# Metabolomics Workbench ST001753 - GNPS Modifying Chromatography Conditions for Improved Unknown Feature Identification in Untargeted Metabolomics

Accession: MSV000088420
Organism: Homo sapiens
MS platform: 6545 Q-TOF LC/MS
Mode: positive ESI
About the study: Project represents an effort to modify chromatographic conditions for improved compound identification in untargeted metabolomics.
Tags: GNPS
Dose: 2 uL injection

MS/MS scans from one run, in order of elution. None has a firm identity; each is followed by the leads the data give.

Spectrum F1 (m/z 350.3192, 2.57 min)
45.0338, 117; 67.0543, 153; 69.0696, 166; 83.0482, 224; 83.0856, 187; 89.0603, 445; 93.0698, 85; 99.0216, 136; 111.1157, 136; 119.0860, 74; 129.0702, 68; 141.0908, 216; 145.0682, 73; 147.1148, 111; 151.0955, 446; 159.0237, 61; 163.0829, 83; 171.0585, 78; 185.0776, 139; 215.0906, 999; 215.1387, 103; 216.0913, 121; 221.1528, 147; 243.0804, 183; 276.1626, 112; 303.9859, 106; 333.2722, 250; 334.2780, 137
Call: Small ions: 129.0702 C10H9+, 119.0860 C9H11+, 111.1157 C8H15+, 93.0698 C7H9+, 89.0603 C4H9O2+, 83.0856 C6H11+, 69.0696 C5H9+, 67.0543 C5H7+, 45.0338 C2H5O+. Often a marker: 89.0603 (polyethylene glycol unit); isomers are possible. No formula scored well. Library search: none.

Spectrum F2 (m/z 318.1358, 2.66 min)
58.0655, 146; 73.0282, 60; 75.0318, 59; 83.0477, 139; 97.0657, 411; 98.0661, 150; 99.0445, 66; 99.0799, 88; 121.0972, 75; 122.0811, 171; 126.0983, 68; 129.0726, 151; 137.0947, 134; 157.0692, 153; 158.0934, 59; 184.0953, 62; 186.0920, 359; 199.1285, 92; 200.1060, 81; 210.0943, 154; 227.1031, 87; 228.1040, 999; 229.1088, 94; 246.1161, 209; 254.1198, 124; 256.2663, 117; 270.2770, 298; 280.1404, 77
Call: Precursor loses CH2O2 + H2O to 254.1198, C5H8O4 to 186.0920. Small ions: 122.0811 C4H12NO3+, 99.0445 C5H7O2+, 97.0657 C6H9O+, 73.0282 C3H5O2+, 58.0655 C3H8N+. Candidate ion formulas, none certain: C14H24NO5S+, score 0.25. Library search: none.

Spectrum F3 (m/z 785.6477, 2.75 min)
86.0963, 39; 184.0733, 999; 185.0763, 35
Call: Probably SM 40:2;O2, C45H89N2O6P, as [M+H]+.
Peak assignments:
m/z 184.0733 C5H15NO4P+

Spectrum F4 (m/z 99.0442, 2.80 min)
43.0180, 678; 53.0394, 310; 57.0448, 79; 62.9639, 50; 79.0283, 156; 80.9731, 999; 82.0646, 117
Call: Likely formula C5H6O2 ([M+H]+, ion C5H7O2+). Much of the strong signal is not assigned to this ion.

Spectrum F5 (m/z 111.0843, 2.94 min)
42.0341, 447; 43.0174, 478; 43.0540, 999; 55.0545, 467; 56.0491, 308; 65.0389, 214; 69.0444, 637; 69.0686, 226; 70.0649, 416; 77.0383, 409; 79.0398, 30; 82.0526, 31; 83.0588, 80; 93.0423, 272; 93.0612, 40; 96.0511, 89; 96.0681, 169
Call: No formula scored well. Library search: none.

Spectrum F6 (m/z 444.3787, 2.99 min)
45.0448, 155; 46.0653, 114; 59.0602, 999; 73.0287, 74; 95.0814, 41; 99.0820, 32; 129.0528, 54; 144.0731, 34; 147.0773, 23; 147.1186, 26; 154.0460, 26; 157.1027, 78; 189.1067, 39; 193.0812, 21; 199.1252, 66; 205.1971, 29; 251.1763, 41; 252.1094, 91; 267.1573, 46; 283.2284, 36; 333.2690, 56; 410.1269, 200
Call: Small ions: 73.0287 C3H5O2+, 59.0602 C2H7N2+, 46.0653 C2H8N+. No formula scored well. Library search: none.

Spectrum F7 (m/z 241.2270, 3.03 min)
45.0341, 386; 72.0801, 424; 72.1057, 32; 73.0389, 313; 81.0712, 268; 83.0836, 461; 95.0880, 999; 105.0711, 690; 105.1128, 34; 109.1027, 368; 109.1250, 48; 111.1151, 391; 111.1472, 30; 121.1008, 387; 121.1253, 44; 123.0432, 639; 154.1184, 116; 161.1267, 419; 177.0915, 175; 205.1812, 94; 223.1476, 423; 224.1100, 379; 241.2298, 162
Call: Small ions: 73.0389 C2H5N2O+, 72.0801 C4H10N+, 45.0341 C2H5O+. No formula scored well. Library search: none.

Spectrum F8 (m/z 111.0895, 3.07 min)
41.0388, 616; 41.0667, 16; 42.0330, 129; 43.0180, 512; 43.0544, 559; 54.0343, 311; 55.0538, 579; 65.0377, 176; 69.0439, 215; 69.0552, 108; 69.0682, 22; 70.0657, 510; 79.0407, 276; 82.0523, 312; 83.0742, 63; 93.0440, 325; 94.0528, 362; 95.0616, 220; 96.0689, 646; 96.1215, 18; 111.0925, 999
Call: Small ions: 69.0439 C3H5N2+, 55.0538 C4H7+, 43.0544 C3H7+, 42.0330 C2H4N+. No formula scored well. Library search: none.

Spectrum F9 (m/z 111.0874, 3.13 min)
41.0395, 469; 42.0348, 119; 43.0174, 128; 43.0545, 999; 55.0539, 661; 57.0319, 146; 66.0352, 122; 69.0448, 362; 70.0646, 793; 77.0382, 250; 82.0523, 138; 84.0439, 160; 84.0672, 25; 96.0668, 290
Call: No formula scored well. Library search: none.

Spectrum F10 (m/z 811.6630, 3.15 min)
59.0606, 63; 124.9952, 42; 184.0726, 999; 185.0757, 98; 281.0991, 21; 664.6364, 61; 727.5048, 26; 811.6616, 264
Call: Tentatively the lipid SM 42:3;O2 (C47H91N2O6P, [M+H]+).
Peak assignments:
m/z 59.0606 C2H7N2+
m/z 184.0726 C5H15NO4P+
m/z 664.6364 C46H82NO+
m/z 811.6616 C47H92N2O6P+ (precursor)

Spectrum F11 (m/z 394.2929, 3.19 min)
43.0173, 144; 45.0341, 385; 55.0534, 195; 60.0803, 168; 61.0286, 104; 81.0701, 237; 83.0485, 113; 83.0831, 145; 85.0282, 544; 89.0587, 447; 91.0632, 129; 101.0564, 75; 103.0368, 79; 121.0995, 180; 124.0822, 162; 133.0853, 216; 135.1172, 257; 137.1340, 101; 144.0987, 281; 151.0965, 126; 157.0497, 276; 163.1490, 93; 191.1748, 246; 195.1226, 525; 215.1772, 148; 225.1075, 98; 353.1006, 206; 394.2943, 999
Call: Small ions: 163.1490 C12H19+, 135.1172 C10H15+, 89.0587 C4H9O2+, 85.0282 C4H5O2+, 81.0701 C6H9+, 61.0286 C2H5O2+, 60.0803 C3H10N+, 55.0534 C4H7+, 45.0341 C2H5O+, 43.0173 C2H3O+. Often a marker: 89.0587 (polyethylene glycol unit), 85.0282 (the acylcarnitine marker); isomers are possible. No formula scored well. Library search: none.

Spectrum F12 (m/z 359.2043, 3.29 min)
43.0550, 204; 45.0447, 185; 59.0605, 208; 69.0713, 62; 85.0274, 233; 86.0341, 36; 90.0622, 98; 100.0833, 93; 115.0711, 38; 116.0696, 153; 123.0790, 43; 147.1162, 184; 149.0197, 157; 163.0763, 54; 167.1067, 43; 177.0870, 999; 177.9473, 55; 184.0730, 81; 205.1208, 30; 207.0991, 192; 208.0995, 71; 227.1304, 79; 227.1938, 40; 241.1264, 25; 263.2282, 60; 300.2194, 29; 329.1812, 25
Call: Ion formula probably C14H27N6O5+.
Peak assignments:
m/z 43.0550 C3H7+
m/z 59.0605 C2H7N2+
m/z 85.0274 C4H5O2+
m/z 116.0696 C5H10NO2+
m/z 163.0763 C10H11O2+
m/z 167.1067 C10H15O2+
m/z 207.0991 C10H13N3O2+•
m/z 227.1304 C13H15N4+
Ranked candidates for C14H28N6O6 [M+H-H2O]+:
COCN(CO)c1nc(N(COC)COC)nc(N(COC)COC)n1: 30%
something else: 70%

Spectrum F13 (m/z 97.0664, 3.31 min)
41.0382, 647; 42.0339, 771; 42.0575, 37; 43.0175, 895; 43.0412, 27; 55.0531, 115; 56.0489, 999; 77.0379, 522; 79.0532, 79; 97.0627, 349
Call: Small ions: 43.0175 C2H3O+, 41.0382 C3H5+. No formula scored well. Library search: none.

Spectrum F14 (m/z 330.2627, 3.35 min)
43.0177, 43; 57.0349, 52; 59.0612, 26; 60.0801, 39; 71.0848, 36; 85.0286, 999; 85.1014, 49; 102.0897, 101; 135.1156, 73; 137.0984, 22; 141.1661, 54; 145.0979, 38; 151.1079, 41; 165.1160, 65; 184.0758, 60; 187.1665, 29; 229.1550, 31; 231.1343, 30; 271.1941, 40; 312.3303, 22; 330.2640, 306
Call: Small ions: 85.0286 C4H5O2+. Often a marker: 85.0286 (the acylcarnitine marker); isomers are possible. Candidate ion formulas, none certain: C18H36NO4+, score 0.47. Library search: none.

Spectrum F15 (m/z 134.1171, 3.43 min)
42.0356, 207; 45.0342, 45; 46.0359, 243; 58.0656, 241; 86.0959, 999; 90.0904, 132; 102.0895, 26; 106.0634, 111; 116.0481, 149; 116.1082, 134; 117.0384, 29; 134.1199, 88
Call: Ion formula probably C6H16NO2+. The call may need more than this one scan.
Peak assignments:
m/z 45.0342 C2H5O+ (C4H11NO lost)
m/z 58.0656 C3H8N+ (C3H8O2 lost)
m/z 86.0959 C5H12N+ (CH4O2 lost)
m/z 90.0904 C4H12NO+ (C2H4O lost)

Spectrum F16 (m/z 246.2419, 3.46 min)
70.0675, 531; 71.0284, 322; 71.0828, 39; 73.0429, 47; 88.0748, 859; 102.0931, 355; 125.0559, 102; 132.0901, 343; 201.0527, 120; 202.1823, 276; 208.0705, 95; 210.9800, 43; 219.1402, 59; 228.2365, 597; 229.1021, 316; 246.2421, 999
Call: The ion is C14H32NO2+. Much of the strong signal is not assigned to this ion.

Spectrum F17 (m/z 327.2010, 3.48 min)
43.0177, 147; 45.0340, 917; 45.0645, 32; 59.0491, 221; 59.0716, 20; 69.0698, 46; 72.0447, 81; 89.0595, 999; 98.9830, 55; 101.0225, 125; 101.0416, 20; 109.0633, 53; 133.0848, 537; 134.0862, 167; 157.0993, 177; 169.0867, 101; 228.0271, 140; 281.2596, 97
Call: Likely heptaethylene glycol, OCCOCCOCCOCCOCCOCCOCCO or a close isomer (C14H30O8, [M+H]+). Likely class: Organooxygen compounds.
Peak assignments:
m/z 43.0177 C2H3O+
m/z 45.0340 C2H5O+
m/z 59.0491 C3H7O+
m/z 69.0698 C5H9+
m/z 89.0595 C4H9O2+
m/z 101.0225 C4H5O3+
m/z 133.0848 C6H13O3+
m/z 169.0867 C9H13O3+
Ranked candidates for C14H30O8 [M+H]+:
heptaethylene glycol, OCCOCCOCCOCCOCCOCCOCCO: 44%
something else: 56%

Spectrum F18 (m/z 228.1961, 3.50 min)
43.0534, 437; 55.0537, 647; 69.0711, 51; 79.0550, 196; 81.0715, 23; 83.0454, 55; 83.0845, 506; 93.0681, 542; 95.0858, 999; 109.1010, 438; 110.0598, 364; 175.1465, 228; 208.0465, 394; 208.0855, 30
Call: [M+H]+ of C13H25NO2; a weak lead is 13-aminotridec-8-enoic acid, NCCCCC=CCCCCCCC(=O)O or something close to it.
Peak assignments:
m/z 43.0534 C3H7+
m/z 55.0537 C4H7+
m/z 79.0550 C6H7+
m/z 83.0845 C6H11+
m/z 95.0858 C7H11+
m/z 109.1010 C8H13+
m/z 110.0598 C6H8NO+
Ranked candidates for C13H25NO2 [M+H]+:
13-aminotridec-8-enoic acid, NCCCCC=CCCCCCCC(=O)O: 64%
something else: 36%

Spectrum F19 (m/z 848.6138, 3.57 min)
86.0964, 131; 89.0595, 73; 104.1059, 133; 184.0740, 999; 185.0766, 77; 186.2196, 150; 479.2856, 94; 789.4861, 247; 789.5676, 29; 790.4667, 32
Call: Ion formula probably C49H87NO8P+.
Peak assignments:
m/z 86.0964 C5H12N+
m/z 104.1059 C5H14NO+
m/z 184.0740 C5H15NO4P+
